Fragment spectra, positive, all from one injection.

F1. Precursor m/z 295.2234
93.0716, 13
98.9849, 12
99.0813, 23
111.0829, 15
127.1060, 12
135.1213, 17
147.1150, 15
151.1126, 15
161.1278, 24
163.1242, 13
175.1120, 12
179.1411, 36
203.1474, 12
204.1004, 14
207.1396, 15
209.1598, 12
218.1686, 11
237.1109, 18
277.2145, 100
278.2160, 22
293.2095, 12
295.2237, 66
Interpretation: Composition C18H31O3+; not identified further. A better scan would help confirm this. Confidence 0.96. Observed at 6.1 min.
Peaks: 93.0716 = C7H9+ | 99.0813 = C6H11O+ | 147.1150 = C11H15+ | 151.1126 = C10H15O+ | 179.1411 = C12H19O+ | 207.1396 = C13H19O2+ | 277.2145 = C18H29O2+ | 295.2237 = C18H31O3+ precursor

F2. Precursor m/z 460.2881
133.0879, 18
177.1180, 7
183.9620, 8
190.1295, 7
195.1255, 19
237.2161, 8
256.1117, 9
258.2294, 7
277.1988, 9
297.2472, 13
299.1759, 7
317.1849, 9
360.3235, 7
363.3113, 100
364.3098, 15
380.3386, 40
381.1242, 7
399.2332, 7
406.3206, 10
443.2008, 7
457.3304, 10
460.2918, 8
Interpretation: Tentatively CCCCCCCCCCCCOCCOCCOCCOCCOS(=O)(=O)O or a related isomer (C20H42O8S, [M+NH4]+). A better scan would help confirm this. Confidence 0.52. Observed at 6.2 min.
Ranked candidates for C20H42O8S [M+NH4]+: CCCCCCCCCCCCOCCOCCOCCOCCOS(=O)(=O)O 52% | none of these 48%
Peaks: 277.1988 = C14H29O5+ | 363.3113 = C20H43O5+ | 460.2918 = C20H46NO8S+ precursor

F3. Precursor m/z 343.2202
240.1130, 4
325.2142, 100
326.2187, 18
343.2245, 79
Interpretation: Best ion formula, uncertain: C20H32NaO3+. A better scan would help confirm this. Confidence 0.75. Observed at 6.2 min.
Peaks: 325.2142 = C20H30NaO2+ | 343.2245 = C20H32NaO3+ precursor

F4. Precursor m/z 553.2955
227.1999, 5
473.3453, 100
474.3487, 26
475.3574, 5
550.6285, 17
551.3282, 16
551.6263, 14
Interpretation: Tentatively CCCCCCCCCCCCOCCOCCOCCOCCOCCOCCOS(=O)(=O)O or a related isomer (C24H50O10S, [M+Na]+). This ion alone may not settle the call. Confidence 0.51. Observed at 6.3 min.
Peaks: 227.1999 = C14H27O2+ | 473.3453 = C24H50NaO7+

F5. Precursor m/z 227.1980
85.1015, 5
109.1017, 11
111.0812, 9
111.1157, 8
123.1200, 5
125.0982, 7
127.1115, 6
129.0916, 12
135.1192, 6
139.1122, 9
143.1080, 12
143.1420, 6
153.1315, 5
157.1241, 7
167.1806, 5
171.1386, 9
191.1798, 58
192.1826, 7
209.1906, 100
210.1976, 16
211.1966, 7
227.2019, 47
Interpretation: Tentatively delta-Tetradecalactone, CCCCCCCCCC1CCCC(=O)O1 or a related isomer (C14H26O2, [M+H]+). Confidence 0.51. Observed at 6.6 min.
Ranked candidates for C14H26O2 [M+H]+: delta-Tetradecalactone, CCCCCCCCCC1CCCC(=O)O1 36% | gamma-Tetradecalactone, CCCCCCCCCCC1CCC(=O)O1 7% | 8-heptyloxocan-2-one, CCCCCCCC1CCCCCC(=O)O1 4% | none of these 53%
Peaks: 85.1015 = C6H13+ | 109.1017 = C8H13+ | 111.0812 = C7H11O+ | 111.1157 = C8H15+ | 127.1115 = C8H15O+ | 129.0916 = C7H13O2+ | 139.1122 = C9H15O+ | 143.1080 = C8H15O2+ | 143.1420 = C9H19O+ | 167.1806 = C12H23+ | 171.1386 = C10H19O2+ | 191.1798 = C14H23+ | 209.1906 = C14H25O+ | 227.2019 = C14H27O2+ precursor

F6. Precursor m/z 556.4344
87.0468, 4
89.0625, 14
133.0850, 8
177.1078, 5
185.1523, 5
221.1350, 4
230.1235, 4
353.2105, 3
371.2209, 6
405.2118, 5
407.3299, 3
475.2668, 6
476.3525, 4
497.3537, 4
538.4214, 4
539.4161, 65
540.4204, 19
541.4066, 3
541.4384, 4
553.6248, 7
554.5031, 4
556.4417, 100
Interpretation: Tentatively Octaethylene glycol monododecyl ether, CCCCCCCCCCCCOCCOCCOCCOCCOCCOCCOCCOCCO or a related isomer (C28H58O9, [M+NH4]+). A better scan would help confirm this. Confidence 0.51. Observed at 6.7 min.
Ranked candidates for C28H58O9 [M+NH4]+: Octaethylene glycol monododecyl ether, CCCCCCCCCCCCOCCOCCOCCOCCOCCOCCOCCOCCO 37% | none of these 63%
Peaks: 133.0850 = C6H13O3+ | 185.1523 = C11H21O2+ | 476.3525 = C25H50NO7+ | 539.4161 = C28H59O9+ | 556.4417 = C28H62NO9+ precursor

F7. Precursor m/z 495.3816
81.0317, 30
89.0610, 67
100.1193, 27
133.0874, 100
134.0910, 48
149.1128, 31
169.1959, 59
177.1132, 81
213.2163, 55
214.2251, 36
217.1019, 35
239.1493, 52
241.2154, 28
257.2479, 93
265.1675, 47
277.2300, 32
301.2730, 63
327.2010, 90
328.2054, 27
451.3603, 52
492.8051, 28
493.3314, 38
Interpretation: Low-mass fragments fit 169.1959 C12H25+, 89.0610 C4H9O2+. Observed at 6.7 min.

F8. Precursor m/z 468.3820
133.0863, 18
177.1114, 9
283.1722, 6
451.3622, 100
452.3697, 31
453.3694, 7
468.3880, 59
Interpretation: Tentatively Hexaethylene glycol monododecyl ether, CCCCCCCCCCCCOCCOCCOCCOCCOCCOCCO or a related isomer (C24H50O7, [M+NH4]+). Confidence 0.51. Observed at 6.7 min.
Ranked candidates for C24H50O7 [M+NH4]+: Hexaethylene glycol monododecyl ether, CCCCCCCCCCCCOCCOCCOCCOCCOCCOCCO 48% | none of these 52%
Peaks: 283.1722 = C12H27O7+ | 451.3622 = C24H51O7+ | 468.3880 = C24H54NO7+ precursor

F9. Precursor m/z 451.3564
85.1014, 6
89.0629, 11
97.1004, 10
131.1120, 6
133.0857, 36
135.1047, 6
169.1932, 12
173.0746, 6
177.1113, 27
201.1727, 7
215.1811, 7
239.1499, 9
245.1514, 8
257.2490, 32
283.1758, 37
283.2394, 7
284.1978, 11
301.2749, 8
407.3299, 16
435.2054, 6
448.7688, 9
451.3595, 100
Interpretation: Low-mass fragments fit 169.1932 C12H25+, 97.1004 C7H13+, 85.1014 C6H13+. Observed at 6.7 min.

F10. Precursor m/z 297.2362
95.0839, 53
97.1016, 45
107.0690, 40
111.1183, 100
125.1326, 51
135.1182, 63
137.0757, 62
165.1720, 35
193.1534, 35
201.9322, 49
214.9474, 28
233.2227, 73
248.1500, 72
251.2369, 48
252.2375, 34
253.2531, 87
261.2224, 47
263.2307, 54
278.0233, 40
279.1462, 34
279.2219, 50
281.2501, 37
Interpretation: Best ion formula, uncertain: C16H34NaO3+. This ion alone may not settle the call. Observed at 6.7 min.

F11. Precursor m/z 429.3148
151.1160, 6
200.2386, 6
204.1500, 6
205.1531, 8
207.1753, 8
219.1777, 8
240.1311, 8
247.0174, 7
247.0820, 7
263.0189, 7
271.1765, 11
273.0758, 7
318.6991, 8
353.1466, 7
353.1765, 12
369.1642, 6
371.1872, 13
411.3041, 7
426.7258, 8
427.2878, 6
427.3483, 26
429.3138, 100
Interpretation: Best ion formula, uncertain: C22H46NaO6+. This ion alone may not settle the call. Observed at 6.7 min.

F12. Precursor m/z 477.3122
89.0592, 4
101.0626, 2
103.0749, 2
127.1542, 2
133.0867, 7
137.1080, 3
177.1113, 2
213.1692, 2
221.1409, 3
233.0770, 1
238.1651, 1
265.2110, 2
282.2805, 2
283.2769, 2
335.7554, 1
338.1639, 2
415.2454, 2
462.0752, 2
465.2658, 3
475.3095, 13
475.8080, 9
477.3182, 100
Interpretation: Low-mass fragments fit 137.1080 C8H13N2+, 89.0592 C4H9O2+. Observed at 6.7 min.

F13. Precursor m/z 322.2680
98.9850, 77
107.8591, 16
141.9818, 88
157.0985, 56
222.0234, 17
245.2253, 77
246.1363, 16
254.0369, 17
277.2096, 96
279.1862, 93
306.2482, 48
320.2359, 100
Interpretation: Best ion formula, uncertain: C18H37NNaO2+. This ion alone may not settle the call. Observed at 6.8 min.

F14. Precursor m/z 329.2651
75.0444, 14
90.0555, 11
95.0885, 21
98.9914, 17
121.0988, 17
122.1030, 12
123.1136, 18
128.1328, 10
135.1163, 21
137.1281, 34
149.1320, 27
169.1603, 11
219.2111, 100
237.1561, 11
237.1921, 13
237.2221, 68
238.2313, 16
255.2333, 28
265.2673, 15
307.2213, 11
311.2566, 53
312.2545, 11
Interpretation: Tentatively the lipid MG 16:1 (C19H36O4, [M+H]+). Confidence 0.66. Observed at 6.8 min.
Peaks: 75.0444 = C3H7O2+ | 135.1163 = C10H15+ | 149.1320 = C11H17+ | 169.1603 = C11H21O+ | 219.2111 = C16H27+ | 237.2221 = C16H29O+ | 255.2333 = C16H31O2+ | 311.2566 = C19H35O3+

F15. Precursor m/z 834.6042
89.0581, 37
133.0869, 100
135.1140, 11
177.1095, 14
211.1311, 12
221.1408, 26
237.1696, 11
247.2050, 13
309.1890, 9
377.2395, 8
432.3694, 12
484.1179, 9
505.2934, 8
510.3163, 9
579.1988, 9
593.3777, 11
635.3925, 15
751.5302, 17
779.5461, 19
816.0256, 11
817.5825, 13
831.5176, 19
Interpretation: Mass differences fit NH3 to 817.5825. Low-mass fragments fit 89.0581 C4H9O2+. Observed at 6.8 min.

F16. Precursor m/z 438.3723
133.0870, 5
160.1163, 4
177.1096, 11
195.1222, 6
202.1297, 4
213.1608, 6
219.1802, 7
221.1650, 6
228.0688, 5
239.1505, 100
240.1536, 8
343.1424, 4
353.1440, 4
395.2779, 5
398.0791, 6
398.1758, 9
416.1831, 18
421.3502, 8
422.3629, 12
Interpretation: Best ion formula, uncertain: C30H48NO+. Some main peaks are unassigned, so the spectrum may be mixed. Observed at 7.0 min.

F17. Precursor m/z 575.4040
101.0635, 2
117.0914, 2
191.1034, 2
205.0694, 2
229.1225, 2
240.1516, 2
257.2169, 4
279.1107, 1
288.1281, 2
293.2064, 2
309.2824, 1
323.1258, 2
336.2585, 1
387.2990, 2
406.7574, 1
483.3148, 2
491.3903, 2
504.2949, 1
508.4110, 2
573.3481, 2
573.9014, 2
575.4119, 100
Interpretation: Best ion formula, uncertain: C36H56NaO4+. This ion alone may not settle the call. Observed at 7.0 min.

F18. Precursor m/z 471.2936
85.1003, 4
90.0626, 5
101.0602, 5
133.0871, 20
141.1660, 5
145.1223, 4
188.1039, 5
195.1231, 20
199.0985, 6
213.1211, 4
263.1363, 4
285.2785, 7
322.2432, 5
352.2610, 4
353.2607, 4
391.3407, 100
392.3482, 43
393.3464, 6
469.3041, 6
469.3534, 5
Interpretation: Tentatively CCCCCCCCCCCCCCOCCOCCOCCOCCOS(=O)(=O)O or a related isomer (C22H46O8S, [M+H]+). A better scan would help confirm this. Confidence 0.59. Observed at 7.1 min.
Ranked candidates for C22H46O8S [M+H]+: CCCCCCCCCCCCCCOCCOCCOCCOCCOS(=O)(=O)O 59% | none of these 41%
Peaks: 85.1003 = C6H13+ | 101.0602 = C5H9O2+ | 133.0871 = C6H13O3+ | 145.1223 = C8H17O2+ | 195.1231 = C8H19O5+ | 199.0985 = C10H15O4+ | 285.2785 = C18H37O2+ | 391.3407 = C22H47O5+

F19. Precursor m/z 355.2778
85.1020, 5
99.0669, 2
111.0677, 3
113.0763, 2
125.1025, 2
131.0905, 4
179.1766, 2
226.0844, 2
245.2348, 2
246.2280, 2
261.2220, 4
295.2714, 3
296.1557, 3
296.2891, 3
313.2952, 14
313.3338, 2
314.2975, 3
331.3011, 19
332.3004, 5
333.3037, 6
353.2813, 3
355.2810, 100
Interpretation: Best ion formula, uncertain: C19H40NaO4+. This ion alone may not settle the call. Observed at 7.1 min.

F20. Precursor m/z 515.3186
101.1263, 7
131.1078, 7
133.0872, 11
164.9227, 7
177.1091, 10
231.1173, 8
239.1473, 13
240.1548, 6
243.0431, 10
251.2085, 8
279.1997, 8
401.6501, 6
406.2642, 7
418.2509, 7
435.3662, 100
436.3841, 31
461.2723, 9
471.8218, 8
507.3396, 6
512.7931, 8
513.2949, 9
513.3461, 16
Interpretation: Tentatively CCCCCCCCCCCCCCOCCOCCOCCOCCOCCOS(=O)(=O)O or a related isomer (C24H50O9S, [M+H]+). A better scan would help confirm this. Confidence 0.51. Observed at 7.1 min.
Ranked candidates for C24H50O9S [M+H]+: CCCCCCCCCCCCCCOCCOCCOCCOCCOCCOS(=O)(=O)O 51% | none of these 49%
Peaks: 131.1078 = C7H15O2+ | 133.0872 = C6H13O3+ | 279.1997 = C14H31O3S+ | 435.3662 = C24H51O6+

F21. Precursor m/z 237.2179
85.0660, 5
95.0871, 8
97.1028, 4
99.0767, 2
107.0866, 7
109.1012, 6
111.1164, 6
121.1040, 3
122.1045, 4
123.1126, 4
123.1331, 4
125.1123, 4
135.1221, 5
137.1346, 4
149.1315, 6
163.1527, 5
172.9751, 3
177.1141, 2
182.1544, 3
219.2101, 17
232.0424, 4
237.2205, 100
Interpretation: Formula candidates: C14H30NaO+, score 0.15. Observed at 7.2 min.

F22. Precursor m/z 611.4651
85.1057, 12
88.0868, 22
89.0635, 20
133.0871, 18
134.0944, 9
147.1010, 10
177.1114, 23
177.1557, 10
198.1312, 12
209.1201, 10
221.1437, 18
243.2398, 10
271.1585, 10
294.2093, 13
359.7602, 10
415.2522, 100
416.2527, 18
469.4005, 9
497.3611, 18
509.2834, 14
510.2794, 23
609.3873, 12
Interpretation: Best ion formula, uncertain: C32H67O10+. This ion alone may not settle the call. Observed at 7.2 min.

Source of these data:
Organism: Homo sapiens
Mass spectrometer: maXis
Preparation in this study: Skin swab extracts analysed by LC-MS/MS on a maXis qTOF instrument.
Sample metadata: material: skin swab extract
Data set: skin swabs
Tags: skin swabs, lesions
